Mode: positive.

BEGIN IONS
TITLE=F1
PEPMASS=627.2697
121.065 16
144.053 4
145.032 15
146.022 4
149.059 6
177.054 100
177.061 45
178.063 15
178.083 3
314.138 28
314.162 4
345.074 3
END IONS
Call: The ion is C36H39N2O8+. Retention 306 s.

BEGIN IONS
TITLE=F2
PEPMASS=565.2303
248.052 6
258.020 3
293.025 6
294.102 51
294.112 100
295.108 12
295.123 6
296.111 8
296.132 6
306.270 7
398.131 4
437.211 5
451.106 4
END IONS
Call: [2M+Na]+ of C16H17NO3, probably Piperyline, O=C(C=CC=Cc1ccc2c(c1)OCO2)N1CCCC1. Likely class: Benzodioxoles. This ion alone may not settle the call. (p = 0.84). Retention 448 s.
Peak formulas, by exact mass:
  296.132 C18H18NO3+

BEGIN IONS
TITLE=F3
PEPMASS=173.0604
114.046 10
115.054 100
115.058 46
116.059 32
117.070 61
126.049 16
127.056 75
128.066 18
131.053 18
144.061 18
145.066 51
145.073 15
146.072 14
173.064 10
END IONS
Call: Likely formula C11H8O2 ([M+H]+, ion C11H9O2+). (p = 0.82). Retention 405 s.
Peak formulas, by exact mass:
  115.054 C9H7+ loss of C2H2O2
  117.070 C9H9+ loss of C2O2
  127.056 C10H7+ loss of CH2O2
  145.066 C10H9O+ loss of CO

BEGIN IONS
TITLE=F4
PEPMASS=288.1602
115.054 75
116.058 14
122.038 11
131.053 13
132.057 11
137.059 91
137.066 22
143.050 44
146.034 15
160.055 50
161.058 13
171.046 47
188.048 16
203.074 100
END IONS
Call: The ion is C17H22NO3+. This scan alone may not settle the call. Retention 414 s.

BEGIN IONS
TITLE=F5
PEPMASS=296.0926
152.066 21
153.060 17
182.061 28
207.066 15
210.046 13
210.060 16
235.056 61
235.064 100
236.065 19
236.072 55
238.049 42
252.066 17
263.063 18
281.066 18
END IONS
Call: Likely formula C17H13NO4 ([M+H]+, ion C17H14NO4+). (p = 0.81). Retention 440 s.
Peak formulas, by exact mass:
  182.061 C12H8NO+
  207.066 C11H11O4+ loss of C6H3N
  236.072 C15H10NO2+ loss of C2H4O2
  238.049 C14H8NO3+ loss of C3H6O
  252.066 C15H10NO3+ loss of C2H4O

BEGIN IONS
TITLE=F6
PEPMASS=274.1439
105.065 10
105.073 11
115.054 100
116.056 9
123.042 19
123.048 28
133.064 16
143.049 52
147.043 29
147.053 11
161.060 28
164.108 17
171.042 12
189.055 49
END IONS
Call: Likely formula C16H19NO3 ([M+H]+, ion C16H20NO3+). This scan alone may not settle the call. (p = 0.89). Retention 359 s.
Structure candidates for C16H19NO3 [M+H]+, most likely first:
  O=C(C=CC=Cc1ccc(O)c(O)c1)N1CCCCC1 (18%)
  not listed (82%)
Peak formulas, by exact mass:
  115.054 C9H7+
  143.049 C10H7O+
  161.060 C10H9O2+
  164.108 C10H14NO+
  189.055 C11H9O3+ loss of C5H11N

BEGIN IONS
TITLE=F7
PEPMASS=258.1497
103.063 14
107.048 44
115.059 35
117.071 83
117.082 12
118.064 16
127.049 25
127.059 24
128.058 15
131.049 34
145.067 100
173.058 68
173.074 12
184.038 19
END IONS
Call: Likely formula C16H19NO2 ([M+H]+, ion C16H20NO2+). Retention 438 s.

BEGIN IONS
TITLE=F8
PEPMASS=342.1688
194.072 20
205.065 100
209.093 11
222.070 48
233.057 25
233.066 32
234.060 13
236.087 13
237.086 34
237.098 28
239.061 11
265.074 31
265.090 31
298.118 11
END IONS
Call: The ion is C20H24NO4+. Much of the strong signal is not assigned to this ion. Retention 197 s.

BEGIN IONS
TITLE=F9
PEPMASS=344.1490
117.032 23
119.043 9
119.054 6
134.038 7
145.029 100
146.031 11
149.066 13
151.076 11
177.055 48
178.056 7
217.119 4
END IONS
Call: Ion formula probably C19H22NO5+. This scan alone may not settle the call. (p = 0.85). Retention 316 s.
Peak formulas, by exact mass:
  145.029 C9H5O2+
  151.076 C9H11O2+
  177.055 C10H9O3+

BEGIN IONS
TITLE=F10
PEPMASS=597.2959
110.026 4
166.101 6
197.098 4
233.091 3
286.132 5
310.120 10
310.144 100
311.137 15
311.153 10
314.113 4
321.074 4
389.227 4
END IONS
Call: [2M+Na]+ of C17H21NO3, probably Piperanine, O=C(C=CCCc1ccc2c(c1)OCO2)N1CCCCC1. Likely class: Benzodioxoles. This ion alone may not settle the call. (p = 0.79). Retention 497 s.
Peak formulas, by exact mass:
  286.132 C13H20NO6+
  311.137 C16H20N2NaO3+

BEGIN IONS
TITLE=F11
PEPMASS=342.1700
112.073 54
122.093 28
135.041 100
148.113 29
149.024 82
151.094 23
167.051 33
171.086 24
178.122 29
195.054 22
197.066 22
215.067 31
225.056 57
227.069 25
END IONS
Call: Ion formula probably C20H24NO4+. Retention 485 s.

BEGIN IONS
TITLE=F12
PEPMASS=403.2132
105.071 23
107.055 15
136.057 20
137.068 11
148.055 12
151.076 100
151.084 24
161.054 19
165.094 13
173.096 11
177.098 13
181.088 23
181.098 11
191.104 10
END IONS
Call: Likely formula C23H30O6 ([M+H]+, ion C23H31O6+). Retention 371 s.

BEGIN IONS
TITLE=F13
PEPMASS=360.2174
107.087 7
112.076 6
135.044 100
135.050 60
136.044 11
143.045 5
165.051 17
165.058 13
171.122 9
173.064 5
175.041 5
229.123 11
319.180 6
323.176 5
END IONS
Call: Ion formula probably C21H30NO4+. (p = 0.63). Retention 411 s.
Peak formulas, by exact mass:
  107.087 C8H11+
  112.076 C6H10NO+
  135.044 C8H7O2+
  175.041 C10H7O3+
  229.123 C15H17O2+

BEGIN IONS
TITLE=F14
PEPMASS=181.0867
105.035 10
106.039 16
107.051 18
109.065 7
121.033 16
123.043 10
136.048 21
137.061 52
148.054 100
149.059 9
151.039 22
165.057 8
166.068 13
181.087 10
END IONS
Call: Tentative formulas, best first: C10H13O3+ (50% of fragment height). If right, neutral C10H12O3, [M+H]+. If C10H13O3+: assigned ions: 165.057 C9H9O3+, 151.039 C8H7O3+, 137.061 C8H9O2+, 109.065 C7H9O+, 107.051 C7H7O+, 105.035 C7H5O+. Retention 419 s.

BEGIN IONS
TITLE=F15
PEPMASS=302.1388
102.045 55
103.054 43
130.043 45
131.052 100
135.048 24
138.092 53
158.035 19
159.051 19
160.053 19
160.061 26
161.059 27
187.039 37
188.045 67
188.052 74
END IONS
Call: Ion formula probably C17H20NO4+. Retention 301 s.

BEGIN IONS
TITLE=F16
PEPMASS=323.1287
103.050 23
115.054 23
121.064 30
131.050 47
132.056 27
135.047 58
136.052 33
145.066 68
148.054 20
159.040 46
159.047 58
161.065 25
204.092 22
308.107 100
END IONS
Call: Ion formula probably C20H19O4+. Retention 452 s.

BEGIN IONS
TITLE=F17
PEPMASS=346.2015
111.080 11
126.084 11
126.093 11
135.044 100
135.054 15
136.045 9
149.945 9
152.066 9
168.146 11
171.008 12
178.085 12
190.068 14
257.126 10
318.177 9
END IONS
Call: Ion formula probably C20H28NO4+. (p = 0.63). Retention 375 s.
Peak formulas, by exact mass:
  111.080 C7H11O+
  126.093 C7H12NO+
  135.044 C8H7O2+

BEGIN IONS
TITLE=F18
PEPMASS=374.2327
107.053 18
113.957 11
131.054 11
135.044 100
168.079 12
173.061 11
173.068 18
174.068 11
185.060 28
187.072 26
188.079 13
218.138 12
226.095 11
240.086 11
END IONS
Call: Ion formula probably C22H32NO4+. (p = 0.83). Retention 455 s.
Peak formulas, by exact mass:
  135.044 C8H7O2+
  173.061 C11H9O2+
  185.060 C12H9O2+
  218.138 C10H20NO4+

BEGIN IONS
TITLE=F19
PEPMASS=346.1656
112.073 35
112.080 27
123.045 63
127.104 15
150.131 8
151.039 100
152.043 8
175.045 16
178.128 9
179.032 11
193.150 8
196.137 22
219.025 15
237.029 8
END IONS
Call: Ion formula probably C19H24NO5+. (p = 0.82). Retention 337 s.
Peak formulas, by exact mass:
  123.045 C7H7O2+
  151.039 C8H7O3+

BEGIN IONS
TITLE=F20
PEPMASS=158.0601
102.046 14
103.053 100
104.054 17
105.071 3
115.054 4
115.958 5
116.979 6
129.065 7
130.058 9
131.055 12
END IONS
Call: Ion formula probably C10H8NO+. This scan alone may not settle the call. Retention 487 s.

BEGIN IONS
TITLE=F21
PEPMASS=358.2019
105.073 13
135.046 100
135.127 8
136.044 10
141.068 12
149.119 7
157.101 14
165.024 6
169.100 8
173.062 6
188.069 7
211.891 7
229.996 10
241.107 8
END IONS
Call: Ion formula probably C21H28NO4+. (p = 0.61). Retention 408 s.
Peak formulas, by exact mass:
  135.046 C8H7O2+
  149.119 C7H17O3+
  173.062 C11H9O2+

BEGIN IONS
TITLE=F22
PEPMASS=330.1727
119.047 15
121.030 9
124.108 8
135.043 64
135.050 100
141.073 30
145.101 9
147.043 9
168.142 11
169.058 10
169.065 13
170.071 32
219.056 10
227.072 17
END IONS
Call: Ion formula probably C16H28NO4S+. This scan alone may not settle the call. Retention 349 s.

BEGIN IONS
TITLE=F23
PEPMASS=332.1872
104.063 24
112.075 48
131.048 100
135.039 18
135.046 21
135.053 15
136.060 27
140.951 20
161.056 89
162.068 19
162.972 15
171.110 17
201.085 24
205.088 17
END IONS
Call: Ion formula probably C19H26NO4+. Retention 484 s.

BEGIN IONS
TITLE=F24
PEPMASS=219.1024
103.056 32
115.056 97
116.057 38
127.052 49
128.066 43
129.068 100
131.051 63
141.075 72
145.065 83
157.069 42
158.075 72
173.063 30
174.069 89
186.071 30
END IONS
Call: Likely formula C13H14O3 ([M+H]+, ion C13H15O3+). Much of the strong signal is not assigned to this ion. Retention 292 s.

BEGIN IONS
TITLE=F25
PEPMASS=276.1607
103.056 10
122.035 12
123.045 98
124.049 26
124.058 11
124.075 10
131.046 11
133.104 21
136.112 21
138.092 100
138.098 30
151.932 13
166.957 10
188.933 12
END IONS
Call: Likely formula C16H21NO3 ([M+H]+, ion C16H22NO3+). (p = 0.81). Retention 351 s.
Peak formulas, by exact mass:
  103.056 C8H7+
  123.045 C7H7O2+
  124.075 C7H10NO+
  136.112 C9H14N+
  138.092 C8H12NO+

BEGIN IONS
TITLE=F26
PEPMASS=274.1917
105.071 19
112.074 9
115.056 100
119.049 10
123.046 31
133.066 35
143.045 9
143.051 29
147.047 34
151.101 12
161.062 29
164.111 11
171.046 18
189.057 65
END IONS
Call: Low-mass fragments fit 105.071 C8H9+. Retention 359 s.

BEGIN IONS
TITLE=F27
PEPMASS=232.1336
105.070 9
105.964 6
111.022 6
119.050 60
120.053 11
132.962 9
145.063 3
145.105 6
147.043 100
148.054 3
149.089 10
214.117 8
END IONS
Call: Ion formula probably C14H18NO2+. The call may need more than this one scan. Retention 363 s.

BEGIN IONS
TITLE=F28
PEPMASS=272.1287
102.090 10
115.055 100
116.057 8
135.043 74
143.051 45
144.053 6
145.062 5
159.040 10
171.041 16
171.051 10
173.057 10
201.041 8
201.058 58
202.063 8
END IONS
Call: The ion is C16H18NO3+. This scan alone may not settle the call. Retention 451 s.

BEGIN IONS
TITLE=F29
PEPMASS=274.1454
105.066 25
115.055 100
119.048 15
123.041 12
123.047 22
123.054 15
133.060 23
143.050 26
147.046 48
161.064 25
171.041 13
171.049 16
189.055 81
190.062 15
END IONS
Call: Ion formula probably C16H20NO3+. This scan alone may not settle the call. (p = 0.84). Retention 402 s.
Peak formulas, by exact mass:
  115.055 C9H7+
  143.050 C10H7O+
  147.046 C9H7O2+
  189.055 C11H9O3+ loss of C5H11N

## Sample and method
Sample origin: Piper nigrum
Mass spectrometer: Xevo G2 Q-Tof
Preparation in this study: Dried plants extracted with methanol by sonication 3 h; 2 mg/mL in MeOH. Acquity UPLC BEH C18, water/MeCN 0.1% formic acid gradient, Xevo G2 Q-TOF, ESI, DDA.
Sample: extract: methanol; method: positive ion mode, C18, Xevo G2 Q-TOF; material: plant fruit
Study: LC-MS/MS data from 337 Medicinal Plants listed in Korean Pharmacopeia
Tags: medicinal plants
